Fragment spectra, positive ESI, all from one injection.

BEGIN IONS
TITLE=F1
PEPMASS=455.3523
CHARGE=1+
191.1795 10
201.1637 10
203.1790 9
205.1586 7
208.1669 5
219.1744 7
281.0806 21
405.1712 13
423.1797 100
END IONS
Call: C30H47O3+; most likely C30H46O3 as [M+H]+. No structure assigned. Much of the strong signal is not assigned to this ion. Elutes at 703 s.

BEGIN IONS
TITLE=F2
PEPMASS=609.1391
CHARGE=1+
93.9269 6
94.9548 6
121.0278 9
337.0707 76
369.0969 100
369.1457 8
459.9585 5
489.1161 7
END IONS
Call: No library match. Ranked ion formulas (unconfirmed): C34H25O11+, score 0.56. Top candidate: [M+H]+ of C34H24O11. Under C34H25O11+: assigned ions: 489.1161 C27H21O9+, 369.0969 C20H17O7+, 337.0707 C19H13O6+, 121.0278 C7H5O2+. Elutes at 706 s.

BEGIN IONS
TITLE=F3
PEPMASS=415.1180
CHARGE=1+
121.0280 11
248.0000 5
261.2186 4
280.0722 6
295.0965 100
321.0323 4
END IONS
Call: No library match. No confident formula. Elutes at 708 s.

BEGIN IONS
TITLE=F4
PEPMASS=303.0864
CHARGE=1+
121.0273 9 C7H5O2+ (C9H10O4 lost)
135.0436 100 C8H7O2+ (C8H8O4 lost)
138.0790 6
153.0177 50 C7H5O4+ (C9H10O2 lost)
177.0538 9 C10H9O3+ (C6H6O3 lost)
179.8499 5
180.9023 5
183.2151 7
237.9112 6
END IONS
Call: C16H15O6+; most likely C16H14O6 as [M+H]+. No structure assigned. Confidence 0.78. Elutes at 708 s.

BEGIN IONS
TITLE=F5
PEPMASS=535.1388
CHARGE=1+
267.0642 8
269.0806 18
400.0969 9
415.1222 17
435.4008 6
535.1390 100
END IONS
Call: Ion formula probably C32H23O8+. This ion alone may not settle the call. Elutes at 709 s.

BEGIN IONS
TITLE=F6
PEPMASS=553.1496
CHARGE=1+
121.0277 8 C7H5O2+
267.0645 30 C16H11O4+
269.0804 11 C16H13O4+
399.0856 4 C24H15O6+ (C8H10O3 lost)
400.0927 8
415.1166 12 C25H19O6+ (C7H6O3 lost)
433.0923 4
535.1382 100 C32H23O8+ (H2O lost)
END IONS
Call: Ion formula probably C32H25O9+. Confidence 0.73. Elutes at 709 s.

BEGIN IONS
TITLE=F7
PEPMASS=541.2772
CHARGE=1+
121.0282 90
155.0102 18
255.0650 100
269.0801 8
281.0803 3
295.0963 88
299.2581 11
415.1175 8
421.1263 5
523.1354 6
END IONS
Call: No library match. Ranked ion formulas (unconfirmed): C24H46O11P+, score 0.85. Top candidate: [M+H]+ of C24H45O11P. Under C24H46O11P+: fragment formulas: 299.2581 C18H35O3+, 295.0963 C18H15O4+, 269.0801 C16H13O4+, 255.0650 C15H11O4+, 155.0102 C3H8O5P+, 121.0282 C7H5O2+. Elutes at 712 s.

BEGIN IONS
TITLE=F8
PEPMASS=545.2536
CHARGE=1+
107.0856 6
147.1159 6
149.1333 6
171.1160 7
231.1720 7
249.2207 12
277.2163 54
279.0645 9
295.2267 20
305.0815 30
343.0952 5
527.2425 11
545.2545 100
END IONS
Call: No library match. No confident formula. Losses from the precursor: H2O to 527.2425. By mass alone: 171.1160 C13H15+, 107.0856 C8H11+. Elutes at 713 s.

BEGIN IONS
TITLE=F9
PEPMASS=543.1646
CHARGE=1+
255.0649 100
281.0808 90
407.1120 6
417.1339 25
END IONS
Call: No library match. Ranked ion formulas (unconfirmed): C26H32NaO9S+, score 0.18. Elutes at 735 s.

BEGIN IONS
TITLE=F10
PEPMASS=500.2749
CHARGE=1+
195.0026 100 C3H9NaO6P+
206.7877 4
247.2068 4
306.2794 16
408.0224 4
END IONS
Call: Ion formula probably C23H44NNaO7P+. Confidence 0.68. Elutes at 736 s.
Candidates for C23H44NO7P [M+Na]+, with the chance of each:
GP-NAE 18:2, CCCCCC=CCC=CCCCCCCCC(=O)NCCOP(=O)(O)OCC(O)CO: 30%
other: 70%

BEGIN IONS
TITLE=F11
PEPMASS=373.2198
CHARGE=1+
132.8339 2
144.9250 2
155.8549 2
255.1560 3 C12H24NaO4+ (C5H10O3 lost)
313.1983 20 C15H30NaO5+ (C2H4O2 lost)
373.2193 100 C17H34NaO7+ (precursor)
END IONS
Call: Ion formula probably C17H34NaO7+. Confidence 0.67. Elutes at 743 s.

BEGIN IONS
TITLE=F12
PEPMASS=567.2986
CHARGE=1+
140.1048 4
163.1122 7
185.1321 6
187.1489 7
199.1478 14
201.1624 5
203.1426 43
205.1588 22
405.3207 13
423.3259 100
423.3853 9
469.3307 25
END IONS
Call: Ion formula probably C30H47O8S+. Elutes at 743 s.

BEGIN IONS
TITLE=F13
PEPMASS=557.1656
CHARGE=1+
121.0280 33 C7H5O2+
145.0282 18 C9H5O2+
169.0493 22 C8H9O4+
177.0544 100 C10H9O3+
269.0452 5
285.0751 7 C16H13O5+
301.0700 7 C16H13O6+
316.2373 4
333.0751 11 C20H13O5+
361.0709 11
387.0857 12
389.0648 6
419.1125 6 C24H19O7+ (C4H10O5 lost)
504.0204 4
END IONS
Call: C28H29O12+; most likely C28H30O13 as [M+H-H2O]+. No structure assigned. This scan alone may not settle the call. Confidence 0.73. Elutes at 746 s.

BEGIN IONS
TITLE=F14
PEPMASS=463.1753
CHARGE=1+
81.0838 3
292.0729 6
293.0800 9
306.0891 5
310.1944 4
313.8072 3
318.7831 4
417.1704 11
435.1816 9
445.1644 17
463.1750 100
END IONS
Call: Ion formula probably C27H27O7+. Elutes at 758 s.

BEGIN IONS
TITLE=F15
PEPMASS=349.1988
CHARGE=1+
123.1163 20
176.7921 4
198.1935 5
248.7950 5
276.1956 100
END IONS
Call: Ion formula probably C18H30NaO5+. This ion alone may not settle the call. Elutes at 759 s.

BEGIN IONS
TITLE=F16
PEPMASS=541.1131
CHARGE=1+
121.0277 100 C7H5O2+
257.0441 4
285.0388 15 C15H9O6+
387.0497 9
402.0729 6
403.0808 26 C23H15O7+ (C7H6O3 lost)
405.0606 4
523.1021 8 C30H19O9+ (H2O lost)
END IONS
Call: C30H21O10+; most likely C30H20O10 as [M+H]+. No structure assigned. Confidence 0.86. Elutes at 762 s.

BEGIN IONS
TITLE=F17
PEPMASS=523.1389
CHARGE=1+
255.0646 22 C15H11O4+
269.0804 100 C16H13O4+
383.0914 94 C24H15O5+ (C7H8O3 lost)
384.0992 78 C24H16O5+•
387.0497 12
403.0801 3
523.1385 43 C31H23O8+ (precursor)
END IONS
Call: Ion formula probably C31H23O8+. Confidence 0.62. Elutes at 762 s.

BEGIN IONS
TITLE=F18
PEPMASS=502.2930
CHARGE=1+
153.0229 6
330.2791 100 C22H36NO+ (C3H9O6P lost)
351.8214 5
498.7310 5
END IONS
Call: [M+H]+ of C25H44NO7P; a weak lead is GP-NAE 20:4, CCCCCC=CCC=CCC=CCC=CCCCC(=O)NCCOP(=O)(O)OCC(O)CO or something close to it. Confidence 0.51. Elutes at 768 s.
Candidates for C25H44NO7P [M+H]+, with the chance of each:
GP-NAE 20:4, CCCCCC=CCC=CCC=CCC=CCCCC(=O)NCCOP(=O)(O)OCC(O)CO: 38%
other: 62%

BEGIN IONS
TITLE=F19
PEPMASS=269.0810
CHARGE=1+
81.0697 2
154.1572 1
155.0497 1
226.0621 22 C14H10O3+•
254.0571 24 C15H10O4+•
269.0807 100 C16H13O4+ (precursor)
END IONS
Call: C16H13O4+; most likely C16H12O4 as [M+H]+. No structure assigned. Confidence 0.88. Elutes at 791 s.
Candidates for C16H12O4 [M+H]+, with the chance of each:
Trigraecum, COc1cc2c(=O)cc(-c3ccccc3)oc2cc1O: 34%
Tectochrysin, COc1cc(O)c2c(=O)cc(-c3ccccc3)oc2c1: 4%
other: 62%

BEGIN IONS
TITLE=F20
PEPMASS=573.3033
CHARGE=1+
81.0691 3
85.1009 5 C6H13+
95.0849 7 C7H11+
109.1006 6 C8H13+
123.1168 3
155.0098 10 C3H8O5P+
239.2365 8 C16H31O+
257.2468 12 C16H33O2+
313.2737 100 C19H37O3+
END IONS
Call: Likely the lipid LPI 16:0 (C25H49O12P, [M+H]+). Confidence 0.85. Elutes at 794 s.

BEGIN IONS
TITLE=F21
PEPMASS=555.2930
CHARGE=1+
81.0697 5 C6H9+
83.0855 6 C6H11+
85.1008 6 C6H13+
95.0850 9 C7H11+
98.9838 15 H4O4P+
109.0277 3
109.1007 8 C8H13+
121.0280 22 C7H5O2+
123.1169 3
155.0103 100 C3H8O5P+
239.2375 4
243.0298 3
313.2750 66
347.0905 4
375.0875 3
417.0996 4
472.0272 3
477.0960 4
481.3861 3
505.0934 7
END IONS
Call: Likely the lipid LPI 16:0 (C25H49O12P, [M+H-H2O]+). Confidence 0.79. Elutes at 796 s.

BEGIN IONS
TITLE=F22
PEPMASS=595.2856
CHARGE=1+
82.9709 3
203.0521 8 C6H12NaO6+
265.0091 6
283.0189 100 C6H13NaO9P+
290.2494 4
313.2737 57 C19H37O3+
385.9693 4
414.0336 5
475.4285 4
END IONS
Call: Likely the lipid LPI 16:0 (C25H49O12P, [M+Na]+). Confidence 0.85. Elutes at 797 s.

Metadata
Organism: Sorghum bicolor
Mass spectrometer: Orbitrap Fusion
Preparation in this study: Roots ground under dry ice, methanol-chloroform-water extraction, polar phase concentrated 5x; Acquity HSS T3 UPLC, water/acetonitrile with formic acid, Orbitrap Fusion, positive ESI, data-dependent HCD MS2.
Material: root
Strain: accession PI56
Method: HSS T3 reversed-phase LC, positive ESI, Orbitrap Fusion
Dataset: Sorghum Root Metabolomics
MassIVE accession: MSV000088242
